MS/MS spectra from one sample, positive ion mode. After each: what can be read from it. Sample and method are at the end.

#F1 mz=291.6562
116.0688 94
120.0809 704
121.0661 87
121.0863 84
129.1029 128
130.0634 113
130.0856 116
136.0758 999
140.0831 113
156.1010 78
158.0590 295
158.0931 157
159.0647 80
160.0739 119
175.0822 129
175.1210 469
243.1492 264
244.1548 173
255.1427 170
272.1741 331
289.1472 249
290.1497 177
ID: No confident formula. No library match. RT = 3.1 min

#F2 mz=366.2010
103.0550 31
105.0694 34
110.0707 148 C5H8N3+
120.0792 770 C8H10N+
121.0828 73
129.1031 36
144.0789 141 C10H10N+
156.0742 31
162.0909 336 C10H12NO+
163.0923 35
164.1173 35
166.0568 40
173.1283 40
207.1135 999 C11H15N2O2+
208.1160 161
209.1178 28
220.1077 31
223.1537 38
235.1116 40
237.1263 33
251.1532 47 C17H19N2+
269.1580 84
ID: Likely formula C18H27N3O5 ([M+H]+, ion C18H28N3O5+). (p = 0.96). RT = 3.1 min.
Candidates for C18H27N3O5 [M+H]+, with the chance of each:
- Ser-Phe-Leu, CC(C)CC(NC(=O)C(Cc1ccccc1)NC(=O)C(N)CO)C(=O)O, p=0.23
- Ser-Phe-Ile, CCC(C)C(NC(=O)C(Cc1ccccc1)NC(=O)C(N)CO)C(=O)O, p=0.15
- not listed, p=0.62

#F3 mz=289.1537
110.0695 55
120.0810 107 C8H10N+
129.1042 52
130.0631 239 C9H8N+
131.0621 50
132.0426 94 C8H6NO+
132.0821 61
136.0749 80 C8H10NO+
144.1037 109
146.0588 63 C9H8NO+
156.1002 62 C8H14NO2+
157.0701 48
158.0591 999 C10H8NO+
160.0751 196 C10H10NO+
175.0876 129
176.0742 83
187.0893 64
201.1074 53
204.0619 64
243.1488 488 C15H19N2O+ (CH2O2 lost)
244.1480 104
289.1517 217 C16H21N2O3+ (precursor)
ID: Likely formula C16H20N2O3 ([M+H]+, ion C16H21N2O3+). Class: Carboxylic acids and derivatives. (p = 0.78). RT = 3.2 min

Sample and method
Source given for the study: animalia
Mass spectrometer: maXis
Preparation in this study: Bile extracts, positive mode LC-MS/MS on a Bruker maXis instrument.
Material: bile
Method: positive mode LC-MS/MS, maXis
Study: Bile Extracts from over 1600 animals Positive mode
Keywords: Bile Acids, Animals, Bile Salts
